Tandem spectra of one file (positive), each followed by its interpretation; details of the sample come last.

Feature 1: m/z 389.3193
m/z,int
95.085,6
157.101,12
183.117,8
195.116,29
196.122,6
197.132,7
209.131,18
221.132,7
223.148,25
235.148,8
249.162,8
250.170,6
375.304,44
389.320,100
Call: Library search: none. Ranked ion formulas (unconfirmed): C29H41+ 0.87. Under C29H41+: main product ions: 375.304 C28H39+, 249.162 C19H21+, 235.148 C18H19+, 223.148 C17H19+, 221.132 C17H17+, 209.131 C16H17+, 197.132 C15H17+, 195.116 C15H15+, 183.117 C14H15+, 157.101 C12H13+, 95.085 C7H11+. RT 15.2 min.

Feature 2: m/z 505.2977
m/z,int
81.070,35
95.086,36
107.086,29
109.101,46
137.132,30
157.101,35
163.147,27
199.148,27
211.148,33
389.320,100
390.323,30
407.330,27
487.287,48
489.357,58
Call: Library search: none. No formula scored well. Mass differences fit H2O to 487.287. By mass alone: 163.147 C12H19+, 157.101 C12H13+, 137.132 C10H17+, 109.101 C8H13+, 107.086 C8H11+, 95.086 C7H11+, 81.070 C6H9+. RT 8.4 min.

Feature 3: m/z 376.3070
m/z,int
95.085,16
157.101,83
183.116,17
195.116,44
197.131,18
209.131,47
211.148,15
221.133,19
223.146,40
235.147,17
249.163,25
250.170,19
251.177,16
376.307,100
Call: Tentative composition C28H39+. The selected precursor is its M+1 isotope peak. (p = 0.89). RT 15.1 min.

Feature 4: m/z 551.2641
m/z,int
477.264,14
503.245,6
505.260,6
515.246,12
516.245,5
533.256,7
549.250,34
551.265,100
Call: Tentative composition C33H35N4O4+. Another ion of the same compound would help confirm this. (p = 0.68). RT 15.2 min.
Peak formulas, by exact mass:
  551.265 C33H35N4O4+ (precursor)
  533.256 C33H33N4O3+ (loss of H2O)
  515.246 C33H31N4O2+ (loss of 2 H2O)
  505.260 C32H33N4O2+ (loss of CH2O2)
  503.245 C32H31N4O2+ (loss of CH4O2)
  477.264 C31H33N4O+ (loss of C2H2O3)

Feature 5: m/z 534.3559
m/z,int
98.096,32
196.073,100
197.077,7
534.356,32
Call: Tentative composition C27H53NO7P+. A better scan would help confirm this. (p = 0.76). RT 10.1 min.
Peak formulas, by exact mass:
  534.356 C27H53NO7P+ (precursor)
  196.073 C6H15NO4P+
  98.096 C6H12N+

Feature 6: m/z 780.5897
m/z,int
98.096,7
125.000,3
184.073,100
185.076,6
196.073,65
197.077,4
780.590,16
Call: Tentative composition C45H83NO7P+. Likely class: Glycerophospholipids. (p = 0.89). RT 17.2 min.
Peak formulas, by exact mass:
  780.590 C45H83NO7P+ (precursor)
  196.073 C6H15NO4P+
  184.073 C5H15NO4P+
  98.096 C6H12N+

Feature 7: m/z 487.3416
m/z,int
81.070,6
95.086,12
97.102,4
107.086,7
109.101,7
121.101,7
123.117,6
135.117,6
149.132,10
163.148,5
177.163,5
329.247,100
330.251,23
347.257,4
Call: Tentative composition C30H47O5+. (p = 0.86). RT 15.7 min.
Peak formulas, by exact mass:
  329.247 C22H33O2+ (loss of C8H14O3)
  177.163 C13H21+
  163.148 C12H19+
  149.132 C11H17+
  135.117 C10H15+
  123.117 C9H15+
  121.101 C9H13+
  109.101 C8H13+
  107.086 C8H11+
  95.086 C7H11+
  81.070 C6H9+

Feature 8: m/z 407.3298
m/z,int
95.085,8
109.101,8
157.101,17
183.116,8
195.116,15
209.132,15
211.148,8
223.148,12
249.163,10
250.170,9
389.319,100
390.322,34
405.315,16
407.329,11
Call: Tentative composition C29H43O+. Likely class: Steroids and steroid derivatives. (p = 0.78). RT 15.6 min.
Peak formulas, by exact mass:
  407.329 C29H43O+ (precursor)
  389.319 C29H41+ (loss of H2O)
  249.163 C19H21+ (loss of C10H22O)
  223.148 C17H19+ (loss of C12H24O)
  211.148 C16H19+ (loss of C13H24O)
  209.132 C16H17+ (loss of C13H26O)
  195.116 C15H15+
  183.116 C14H15+
  157.101 C12H13+
  109.101 C8H13+
  95.085 C7H11+

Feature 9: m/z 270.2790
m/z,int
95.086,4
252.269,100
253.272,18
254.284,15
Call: Likely formula C17H35NO ([M+H]+, ion C17H36NO+). (p = 0.80). RT 10.9 min.
Peak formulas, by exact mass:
  252.269 C17H34N+ (loss of H2O)
  95.086 C7H11+ (loss of C10H25NO)

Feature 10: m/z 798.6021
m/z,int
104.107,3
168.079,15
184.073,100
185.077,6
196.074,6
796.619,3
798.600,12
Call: Tentative composition C45H85NO8P+. Likely class: Glycerophospholipids. (p = 0.89). RT 18.2 min.
Peak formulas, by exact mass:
  798.600 C45H85NO8P+ (precursor)
  196.074 C6H15NO4P+
  184.073 C5H15NO4P+
  168.079 C5H15NO3P+

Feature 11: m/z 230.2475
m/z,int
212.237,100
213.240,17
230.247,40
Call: Likely formula C14H31NO ([M+H]+, ion C14H32NO+). (p = 0.97). RT 8.1 min.
Peak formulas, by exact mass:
  230.247 C14H32NO+ (precursor)
  212.237 C14H30N+ (loss of H2O)

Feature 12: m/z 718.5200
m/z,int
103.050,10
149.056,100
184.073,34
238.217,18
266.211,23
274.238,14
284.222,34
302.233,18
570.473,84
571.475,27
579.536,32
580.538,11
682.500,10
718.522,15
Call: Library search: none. No formula scored well. By mass alone: 103.050 C3H7N2O2+. RT 16.8 min.

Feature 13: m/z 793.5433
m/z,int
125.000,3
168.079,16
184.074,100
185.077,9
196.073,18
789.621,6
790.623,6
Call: Tentative composition C42H79N2NaO8P+. Another ion of the same compound would help confirm this. (p = 0.73). RT 17.8 min.

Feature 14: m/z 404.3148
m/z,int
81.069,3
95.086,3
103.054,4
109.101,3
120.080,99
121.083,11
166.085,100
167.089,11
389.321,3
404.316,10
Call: Likely Phe-C16:0, CCCCCCCCCCCCCCCC(=O)NC(Cc1ccccc1)C(=O)O or a close isomer (C25H41NO3, [M+H]+). Likely class: Carboxylic acids and derivatives. (p = 0.89). RT 15.0 min.
Peak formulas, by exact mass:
  404.316 C25H42NO3+ (precursor)
  166.085 C9H12NO2+
  120.080 C8H10N+
Chance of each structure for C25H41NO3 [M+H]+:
  Phe-C16:0, CCCCCCCCCCCCCCCC(=O)NC(Cc1ccccc1)C(=O)O, p=89%
  none of these, p=11%

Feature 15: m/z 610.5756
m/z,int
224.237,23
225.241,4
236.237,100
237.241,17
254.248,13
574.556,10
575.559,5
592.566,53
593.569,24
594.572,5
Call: A weak lead: Cer 38:1;O3, C38H75NO4, [M+H]+. (p = 0.63). RT 16.0 min.
Peak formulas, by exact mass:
  592.566 C38H74NO3+ (loss of H2O)
  574.556 C38H72NO2+ (loss of 2 H2O)
  254.248 C16H32NO+
  236.237 C16H30N+
  224.237 C15H30N+

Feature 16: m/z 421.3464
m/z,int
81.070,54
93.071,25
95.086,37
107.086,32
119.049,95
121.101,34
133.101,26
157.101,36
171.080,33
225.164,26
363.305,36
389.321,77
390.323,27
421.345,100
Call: Tentative composition C30H45O+. (p = 0.70). RT 16.6 min.
Peak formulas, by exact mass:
  421.345 C30H45O+ (precursor)
  389.321 C29H41+ (loss of CH4O)
  363.305 C27H39+ (loss of C3H6O)
  225.164 C17H21+ (loss of C13H24O)
  171.080 C12H11O+
  157.101 C12H13+
  133.101 C10H13+
  121.101 C9H13+
  119.049 C8H7O+
  107.086 C8H11+
  95.086 C7H11+
  93.071 C7H9+
  81.070 C6H9+

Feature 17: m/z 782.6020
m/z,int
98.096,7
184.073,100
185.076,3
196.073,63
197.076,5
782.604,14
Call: Tentative composition C45H85NO7P+. (p = 0.85). RT 21.8 min.
Peak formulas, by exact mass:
  782.604 C45H85NO7P+ (precursor)
  196.073 C6H15NO4P+
  184.073 C5H15NO4P+
  98.096 C6H12N+

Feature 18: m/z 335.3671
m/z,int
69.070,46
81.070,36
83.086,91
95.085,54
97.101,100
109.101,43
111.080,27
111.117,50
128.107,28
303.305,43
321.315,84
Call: Tentative composition C24H47+. (p = 0.59). RT 16.7 min.
Peak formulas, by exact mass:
  111.117 C8H15+
  109.101 C8H13+
  97.101 C7H13+
  95.085 C7H11+
  83.086 C6H11+
  81.070 C6H9+
  69.070 C5H9+

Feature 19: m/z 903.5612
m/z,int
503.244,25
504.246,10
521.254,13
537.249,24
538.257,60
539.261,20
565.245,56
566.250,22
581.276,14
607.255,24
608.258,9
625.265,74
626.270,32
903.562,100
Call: Tentative composition C55H75N4O7+. This spectrum alone may not be enough to confirm it. (p = 0.67). RT 20.8 min.
Peak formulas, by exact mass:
  903.562 C55H75N4O7+ (precursor)
  625.265 C35H37N4O7+
  607.255 C35H35N4O6+
  581.276 C34H37N4O5+
  565.245 C33H33N4O5+
  538.257 C34H36NO5+
  537.249 C32H33N4O4+
Chance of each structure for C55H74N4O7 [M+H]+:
  C=Cc1c(C)c2cc3nc(c4c5nc(cc6[nH]c(cc1[nH]2)c(C)c6CC)C(C)=C5C(=O)OC4(O)C(=O)OC)C(CCC(=O)OCC=C(C)CCCC(C)CCCC(C)CCCC(C)C)C3C, p=11%
  none of these, p=89%

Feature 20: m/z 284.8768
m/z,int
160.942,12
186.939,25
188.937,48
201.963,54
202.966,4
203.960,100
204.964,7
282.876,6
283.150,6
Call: Reads as inorganic or metal-containing ion. (p = 0.65). RT 8.2 min.

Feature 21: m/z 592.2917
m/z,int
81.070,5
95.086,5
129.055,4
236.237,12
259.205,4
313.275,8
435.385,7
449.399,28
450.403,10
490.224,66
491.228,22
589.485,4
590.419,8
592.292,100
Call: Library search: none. No formula scored well. By mass alone: 129.055 C6H9O3+, 95.086 C7H11+, 81.070 C6H9+. RT 17.1 min.

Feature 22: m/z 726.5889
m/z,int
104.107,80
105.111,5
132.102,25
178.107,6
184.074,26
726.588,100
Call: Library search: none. No formula scored well. By mass alone: 132.102 C6H14NO2+, 104.107 C5H14NO+. Often a marker: 104.107 (choline); isomers are possible. RT 18.3 min.

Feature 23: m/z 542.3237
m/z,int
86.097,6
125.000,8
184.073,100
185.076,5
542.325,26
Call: Composition C28H49NO7P+; not identified further. Likely class: Glycerophospholipids. (p = 1.00). RT 8.7 min.
Peak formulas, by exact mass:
  542.325 C28H49NO7P+ (precursor)
  184.073 C5H15NO4P+
  125.000 C2H6O4P+
  86.097 C5H12N+

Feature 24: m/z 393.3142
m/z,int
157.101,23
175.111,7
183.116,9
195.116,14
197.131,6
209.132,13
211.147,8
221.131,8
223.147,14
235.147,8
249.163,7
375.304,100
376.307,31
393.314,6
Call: Tentative composition C28H41O+. (p = 0.78). RT 15.1 min.
Peak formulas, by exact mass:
  393.314 C28H41O+ (precursor)
  375.304 C28H39+ (loss of H2O)
  249.163 C19H21+ (loss of C9H20O)
  235.147 C18H19+ (loss of C10H22O)
  223.147 C17H19+ (loss of C11H22O)
  211.147 C16H19+ (loss of C12H22O)
  209.132 C16H17+ (loss of C12H24O)
  195.116 C15H15+ (loss of C13H26O)
  183.116 C14H15+
  175.111 C12H15O+
  157.101 C12H13+

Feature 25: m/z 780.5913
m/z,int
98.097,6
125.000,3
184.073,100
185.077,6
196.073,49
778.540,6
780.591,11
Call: Tentative composition C45H83NO7P+. Likely class: Glycerophospholipids. (p = 0.89). RT 17.7 min.
Peak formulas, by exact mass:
  780.591 C45H83NO7P+ (precursor)
  196.073 C6H15NO4P+
  184.073 C5H15NO4P+
  98.097 C6H12N+

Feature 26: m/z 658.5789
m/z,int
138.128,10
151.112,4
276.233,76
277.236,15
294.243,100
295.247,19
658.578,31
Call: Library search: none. Ranked ion formulas (unconfirmed): C39H80NO4S+ 0.09. By mass alone: 138.128 C9H16N+. RT 18.5 min.

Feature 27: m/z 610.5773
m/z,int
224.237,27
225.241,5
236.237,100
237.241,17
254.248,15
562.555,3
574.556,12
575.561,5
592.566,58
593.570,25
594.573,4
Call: A weak lead: Cer 38:1;O3, C38H75NO4, [M+H]+. (p = 0.63). RT 16.5 min.
Peak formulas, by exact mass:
  592.566 C38H74NO3+ (loss of H2O)
  574.556 C38H72NO2+ (loss of 2 H2O)
  254.248 C16H32NO+
  236.237 C16H30N+
  224.237 C15H30N+

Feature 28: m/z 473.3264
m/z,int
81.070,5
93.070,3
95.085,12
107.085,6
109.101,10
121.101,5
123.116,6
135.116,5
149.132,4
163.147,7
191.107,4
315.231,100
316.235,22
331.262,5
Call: Tentative composition C29H45O5+. (p = 0.81). RT 15.2 min.
Peak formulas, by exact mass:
  331.262 C22H35O2+ (loss of C7H10O3)
  315.231 C21H31O2+ (loss of C8H14O3)
  163.147 C12H19+
  135.116 C10H15+
  123.116 C9H15+
  121.101 C9H13+
  109.101 C8H13+
  107.085 C8H11+
  95.085 C7H11+
  81.070 C6H9+

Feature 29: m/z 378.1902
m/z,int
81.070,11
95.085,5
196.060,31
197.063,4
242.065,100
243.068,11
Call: Tentative composition C20H28NO6+. (p = 0.86). RT 7.2 min.
Peak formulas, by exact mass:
  242.065 C10H12NO6+ (loss of C10H16)
  196.060 C9H10NO4+ (loss of C11H18O2)
  95.085 C7H11+
  81.070 C6H9+

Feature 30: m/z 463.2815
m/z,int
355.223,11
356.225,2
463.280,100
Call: Likely formula C28H40O4 ([M+Na]+, ion C28H40NaO4+). (p = 0.76). RT 14.8 min.
Peak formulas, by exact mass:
  463.280 C28H40NaO4+ (precursor)
  355.223 C21H32NaO3+ (loss of C7H8O)
Chance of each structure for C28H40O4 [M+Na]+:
  Jiangxienone, CC(C)C(C)C=CC(C)C1CCC2C(=CC(=O)OC3(C)CCC=CC3=O)C(=O)CCC21C, p=48%
  none of these, p=52%

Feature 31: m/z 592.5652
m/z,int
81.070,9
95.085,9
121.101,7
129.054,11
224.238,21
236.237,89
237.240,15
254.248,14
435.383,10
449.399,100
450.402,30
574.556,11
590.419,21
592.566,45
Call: A weak lead: Cer 38:2;O2, C38H73NO3, [M+H]+. (p = 0.56). RT 16.3 min.
Peak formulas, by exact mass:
  592.566 C38H74NO3+ (precursor)
  574.556 C38H72NO2+ (loss of H2O)
  449.399 C29H53O3+ (loss of C9H21N)
  435.383 C28H51O3+ (loss of C10H23N)
  254.248 C16H32NO+
  236.237 C16H30N+
  224.238 C15H30N+
  129.054 C6H9O3+
  121.101 C9H13+
  95.085 C7H11+
  81.070 C6H9+

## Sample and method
Species: Lamellodysidea (sponge)
Study design: Marine sponges of many genera from several tropical locations were profiled by LC-MS/MS to study bromotyrosine alkaloids and their link to the microbiome. The design is observational, comparing sponge genera, with technical replicate injections per specimen.
Sample metadata: extract: dichloromethane-methanol (1:1); material: frozen sponge tissue; method: C18 reversed phase, positive ESI, Bruker ImpactII Qq-TOF; setting: Solomon Islands
Study: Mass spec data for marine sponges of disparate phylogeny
Keywords: Marine sponge, Natural products
Repository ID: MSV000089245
